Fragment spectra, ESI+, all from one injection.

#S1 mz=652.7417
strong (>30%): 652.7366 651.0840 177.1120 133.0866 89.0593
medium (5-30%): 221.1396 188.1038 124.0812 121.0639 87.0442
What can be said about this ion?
Low-mass fragments fit 89.0593 C4H9O2+, 87.0442 C4H7O2+. No formula scored well. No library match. Observed at 6.1 min.

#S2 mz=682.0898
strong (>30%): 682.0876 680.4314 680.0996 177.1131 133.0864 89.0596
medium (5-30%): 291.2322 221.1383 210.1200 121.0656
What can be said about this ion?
Low-mass fragments fit 89.0596 C4H9O2+. No formula scored well. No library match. Observed at 6.1 min.

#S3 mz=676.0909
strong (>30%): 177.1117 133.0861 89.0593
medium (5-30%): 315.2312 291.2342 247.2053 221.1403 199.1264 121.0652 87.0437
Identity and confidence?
Low-mass fragments fit 121.0652 C8H9O+, 89.0593 C4H9O2+, 87.0437 C4H7O2+. No formula scored well. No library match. Observed at 6.1 min.

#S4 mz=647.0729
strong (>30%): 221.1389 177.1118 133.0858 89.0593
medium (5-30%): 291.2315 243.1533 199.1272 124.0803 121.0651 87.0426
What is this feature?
Low-mass fragments fit 121.0651 C8H9O+, 89.0593 C4H9O2+. No formula scored well. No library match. Observed at 6.1 min.

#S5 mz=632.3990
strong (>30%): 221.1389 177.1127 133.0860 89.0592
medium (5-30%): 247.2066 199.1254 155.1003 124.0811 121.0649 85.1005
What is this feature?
Ion formula probably C32H58NO11+. A better scan would help confirm this. Observed at 6.1 min.
Peaks:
m/z 85.1005 C6H13+
m/z 89.0592 C4H9O2+
m/z 121.0649 C8H9O+
m/z 247.2066 C17H27O+

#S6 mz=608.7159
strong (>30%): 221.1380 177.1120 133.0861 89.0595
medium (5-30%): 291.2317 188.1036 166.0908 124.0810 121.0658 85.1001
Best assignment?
Low-mass fragments fit 89.0595 C4H9O2+, 85.1001 C6H13+. No formula scored well. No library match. Observed at 6.1 min.

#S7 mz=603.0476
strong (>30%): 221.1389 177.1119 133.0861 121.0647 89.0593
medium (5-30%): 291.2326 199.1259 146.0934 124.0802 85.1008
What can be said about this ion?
Low-mass fragments fit 121.0647 C8H9O+, 89.0593 C4H9O2+, 85.1008 C6H13+. No formula scored well. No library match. Observed at 6.1 min.

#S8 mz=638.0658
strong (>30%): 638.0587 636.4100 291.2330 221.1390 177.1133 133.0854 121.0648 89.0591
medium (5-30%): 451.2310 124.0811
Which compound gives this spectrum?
Low-mass fragments fit 121.0648 C8H9O+, 89.0591 C4H9O2+. No formula scored well. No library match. Observed at 6.1 min.

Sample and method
Species: Homo sapiens
Acquired on: maXis impact HD
Study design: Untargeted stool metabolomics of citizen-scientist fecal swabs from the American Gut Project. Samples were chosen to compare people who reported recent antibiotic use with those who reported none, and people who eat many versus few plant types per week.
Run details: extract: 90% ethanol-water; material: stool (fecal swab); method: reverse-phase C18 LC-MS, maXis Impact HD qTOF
Study: American Gut Phase 1 - Metabolomics
